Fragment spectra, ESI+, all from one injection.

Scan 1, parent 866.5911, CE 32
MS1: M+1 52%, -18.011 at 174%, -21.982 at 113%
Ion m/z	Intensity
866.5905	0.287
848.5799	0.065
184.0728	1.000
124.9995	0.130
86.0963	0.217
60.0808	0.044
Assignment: Tentatively the lipid PC 40:6;O2 (C48H84NO10P, [M+H]+). Confidence 0.70. It comes off at 7.6 min.
Assigned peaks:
- 60.0808: C3H10N+
- 86.0963: C5H12N+
- 124.9995: C2H6O4P+
- 184.0728: C5H15NO4P+
- 848.5799: C48H83NO9P+ (H2O lost)
- 866.5905: precursor

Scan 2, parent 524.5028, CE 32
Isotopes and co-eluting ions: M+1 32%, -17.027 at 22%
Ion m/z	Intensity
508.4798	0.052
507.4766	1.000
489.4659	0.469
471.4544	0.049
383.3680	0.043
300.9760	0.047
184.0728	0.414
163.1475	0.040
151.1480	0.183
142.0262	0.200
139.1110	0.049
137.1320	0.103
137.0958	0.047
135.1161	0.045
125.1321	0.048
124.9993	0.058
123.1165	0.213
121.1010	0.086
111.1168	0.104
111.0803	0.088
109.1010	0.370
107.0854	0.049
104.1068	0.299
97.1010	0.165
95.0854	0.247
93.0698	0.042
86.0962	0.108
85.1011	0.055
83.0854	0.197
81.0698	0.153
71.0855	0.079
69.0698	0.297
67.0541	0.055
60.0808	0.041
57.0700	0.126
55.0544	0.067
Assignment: Mass differences fit NH3 to 507.4766, H2O + NH3 to 489.4659. Fragments with one fitting formula: 151.1480 C11H19+, 137.1320 C10H17+, 111.1168 C8H15+, 109.1010 C8H13+, 104.1068 C5H14NO+, 97.1010 C7H13+, 95.0854 C7H11+, 86.0962 C5H12N+, 85.1011 C6H13+, 83.0854 C6H11+, 81.0698 C6H9+, 71.0855 C5H11+, 69.0698 C5H9+, 67.0541 C5H7+, 57.0700 C4H9+, 55.0544 C4H7+. Possible markers: 104.1068 (choline). It comes off at 7.6 min.

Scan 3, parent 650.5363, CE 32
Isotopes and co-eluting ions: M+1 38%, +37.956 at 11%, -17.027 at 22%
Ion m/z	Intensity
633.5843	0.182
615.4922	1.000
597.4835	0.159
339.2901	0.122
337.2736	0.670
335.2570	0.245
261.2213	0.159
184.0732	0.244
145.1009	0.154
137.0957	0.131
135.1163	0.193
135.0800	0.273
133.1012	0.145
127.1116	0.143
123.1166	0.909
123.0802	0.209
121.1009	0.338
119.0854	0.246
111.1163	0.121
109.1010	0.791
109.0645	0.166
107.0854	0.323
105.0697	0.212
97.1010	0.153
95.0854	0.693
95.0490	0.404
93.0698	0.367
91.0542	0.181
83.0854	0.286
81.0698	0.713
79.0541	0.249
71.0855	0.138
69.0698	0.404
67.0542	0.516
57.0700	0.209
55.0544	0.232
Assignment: Likely formula C39H68O6 ([M+NH4]+, ion C39H72NO6+). Confidence 0.75. It comes off at 7.6 min.
Assigned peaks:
- 55.0544: C4H7+
- 57.0700: C4H9+
- 67.0542: C5H7+
- 69.0698: C5H9+
- 71.0855: C5H11+
- 79.0541: C6H7+
- 81.0698: C6H9+
- 83.0854: C6H11+
- 91.0542: C7H7+
- 93.0698: C7H9+
- 95.0490: C6H7O+
- 95.0854: C7H11+
- 97.1010: C7H13+
- 105.0697: C8H9+
- 107.0854: C8H11+
- 109.0645: C7H9O+
- 109.1010: C8H13+
- 111.1163: C8H15+
- 119.0854: C9H11+
- 127.1116: C8H15O+
- 133.1012: C10H13+
- 135.0800: C9H11O+
- 135.1163: C10H15+
- 137.0957: C9H13O+
- 145.1009: C11H13+
- 184.0732: C9H12O4+•
- 261.2213: C18H29O+
- 335.2570: C21H35O3+
- 337.2736: C21H37O3+
- 339.2901: C21H39O3+
- 597.4835: C39H65O4+ (2 H2O + NH3 lost)

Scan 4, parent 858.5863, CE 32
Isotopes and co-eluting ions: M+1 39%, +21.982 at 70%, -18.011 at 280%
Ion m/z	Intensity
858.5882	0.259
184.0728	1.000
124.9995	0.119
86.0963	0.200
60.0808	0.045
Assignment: Likely formula C46H84NO11P ([M+H]+, ion C46H85NO11P+). Class: Glycerophospholipids. Confidence 0.79. It comes off at 7.6 min.
Chance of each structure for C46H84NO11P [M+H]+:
- 5% CCC=CCC(C=CC1C2CC(OO2)C1CC=CCCCC(=O)OC(COCCCCCCCCCCCCCCCCCC)COP(=O)([O-])OCC[N+](C)(C)C)OO
- 4% CCCCCCCCCCCCCCCCCC(=O)OCC(COP(=O)([O-])OCC[N+](C)(C)C)OC(=O)CCCC=CCC1C(O)CC(=O)C1C=CC(O)CCCCC
- 91% none of these
Assigned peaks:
- 60.0808: C3H10N+
- 86.0963: C5H12N+
- 124.9995: C2H6O4P+
- 184.0728: C5H15NO4P+
- 858.5882: precursor

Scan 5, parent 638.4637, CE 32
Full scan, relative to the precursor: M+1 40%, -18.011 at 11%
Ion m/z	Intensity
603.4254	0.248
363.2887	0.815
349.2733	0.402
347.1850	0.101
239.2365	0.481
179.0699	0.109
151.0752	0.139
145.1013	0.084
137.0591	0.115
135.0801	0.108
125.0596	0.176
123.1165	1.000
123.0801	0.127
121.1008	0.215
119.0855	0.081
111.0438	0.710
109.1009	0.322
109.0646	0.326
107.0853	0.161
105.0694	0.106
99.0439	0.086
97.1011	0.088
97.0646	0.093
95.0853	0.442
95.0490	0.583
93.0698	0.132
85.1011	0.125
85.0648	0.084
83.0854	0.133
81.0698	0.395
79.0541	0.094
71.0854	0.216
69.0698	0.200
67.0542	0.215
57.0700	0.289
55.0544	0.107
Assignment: Likely formula C36H60O8 ([M+NH4]+, ion C36H64NO8+). Confidence 0.83. It comes off at 7.6 min.
Assigned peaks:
- 55.0544: C4H7+
- 57.0700: C4H9+
- 67.0542: C5H7+
- 69.0698: C5H9+
- 71.0854: C5H11+
- 79.0541: C6H7+
- 81.0698: C6H9+
- 83.0854: C6H11+
- 85.0648: C5H9O+
- 85.1011: C6H13+
- 93.0698: C7H9+
- 95.0490: C6H7O+
- 95.0853: C7H11+
- 97.0646: C6H9O+
- 97.1011: C7H13+
- 99.0439: C5H7O2+
- 105.0694: C8H9+
- 107.0853: C8H11+
- 109.0646: C7H9O+
- 109.1009: C8H13+
- 111.0438: C6H7O2+
- 119.0855: C9H11+
- 125.0596: C7H9O2+
- 135.0801: C9H11O+
- 137.0591: C8H9O2+
- 145.1013: C11H13+
- 151.0752: C9H11O2+
- 179.0699: C10H11O3+
- 239.2365: C16H31O+
- 347.1850: C20H27O5+
- 349.2733: C22H37O3+
- 363.2887: C23H39O3+
- 603.4254: C36H59O7+ (H2O + NH3 lost)

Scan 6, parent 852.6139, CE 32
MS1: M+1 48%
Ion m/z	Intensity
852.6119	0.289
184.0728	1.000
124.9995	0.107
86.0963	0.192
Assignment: Likely the lipid PC 40:5;O (C48H86NO9P, [M+H]+). Confidence 0.74. It comes off at 7.6 min.
Assigned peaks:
- 86.0963: C5H12N+
- 124.9995: C2H6O4P+
- 184.0728: C5H15NO4P+
- 852.6119: precursor

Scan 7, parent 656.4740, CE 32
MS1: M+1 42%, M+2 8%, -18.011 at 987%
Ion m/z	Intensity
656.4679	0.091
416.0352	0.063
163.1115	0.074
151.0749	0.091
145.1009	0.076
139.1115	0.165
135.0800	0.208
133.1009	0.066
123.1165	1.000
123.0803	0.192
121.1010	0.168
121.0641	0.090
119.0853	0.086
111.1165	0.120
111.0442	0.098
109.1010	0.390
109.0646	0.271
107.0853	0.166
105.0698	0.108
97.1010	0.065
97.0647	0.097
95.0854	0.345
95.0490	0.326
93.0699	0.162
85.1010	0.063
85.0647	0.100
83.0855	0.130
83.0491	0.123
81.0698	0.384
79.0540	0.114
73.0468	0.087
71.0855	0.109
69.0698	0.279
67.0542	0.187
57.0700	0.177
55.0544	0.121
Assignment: Likely formula C36H62O9 ([M+NH4]+, ion C36H66NO9+). Confidence 0.71. It comes off at 7.6 min.
Assigned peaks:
- 55.0544: C4H7+
- 57.0700: C4H9+
- 67.0542: C5H7+
- 69.0698: C5H9+
- 71.0855: C5H11+
- 79.0540: C6H7+
- 81.0698: C6H9+
- 83.0491: C5H7O+
- 83.0855: C6H11+
- 85.0647: C5H9O+
- 85.1010: C6H13+
- 93.0699: C7H9+
- 95.0490: C6H7O+
- 95.0854: C7H11+
- 97.0647: C6H9O+
- 97.1010: C7H13+
- 105.0698: C8H9+
- 107.0853: C8H11+
- 109.0646: C7H9O+
- 109.1010: C8H13+
- 111.0442: C6H7O2+
- 111.1165: C8H15+
- 119.0853: C9H11+
- 121.0641: C8H9O+
- 133.1009: C10H13+
- 135.0800: C9H11O+
- 139.1115: C9H15O+
- 145.1009: C11H13+
- 151.0749: C9H11O2+
- 163.1115: C11H15O+
- 656.4679: precursor

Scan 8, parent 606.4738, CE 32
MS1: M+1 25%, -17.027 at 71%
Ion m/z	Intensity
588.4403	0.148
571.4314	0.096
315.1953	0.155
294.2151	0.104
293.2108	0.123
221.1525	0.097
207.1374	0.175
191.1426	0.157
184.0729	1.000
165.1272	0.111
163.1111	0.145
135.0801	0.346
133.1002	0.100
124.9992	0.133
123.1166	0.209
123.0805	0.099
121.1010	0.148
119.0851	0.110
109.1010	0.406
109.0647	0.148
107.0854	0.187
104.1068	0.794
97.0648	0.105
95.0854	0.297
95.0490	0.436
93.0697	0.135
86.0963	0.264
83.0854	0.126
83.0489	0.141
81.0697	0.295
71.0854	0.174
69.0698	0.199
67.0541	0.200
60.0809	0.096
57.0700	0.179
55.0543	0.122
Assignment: Fragments with one fitting formula: 119.0851 C9H11+, 109.1010 C8H13+, 107.0854 C8H11+, 104.1068 C5H14NO+, 95.0854 C7H11+, 93.0697 C7H9+, 86.0963 C5H12N+, 83.0854 C6H11+, 81.0697 C6H9+, 71.0854 C5H11+, 69.0698 C5H9+, 67.0541 C5H7+, 60.0809 C3H10N+, 57.0700 C4H9+, 55.0543 C4H7+. Possible markers: 104.1068 (choline). It comes off at 7.6 min.

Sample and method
Source: Mus musculus
Mass spectrometer: Thermo Q Exactive HF hybrid Orbitrap
Medium: standard chow diet
Material: liver
Data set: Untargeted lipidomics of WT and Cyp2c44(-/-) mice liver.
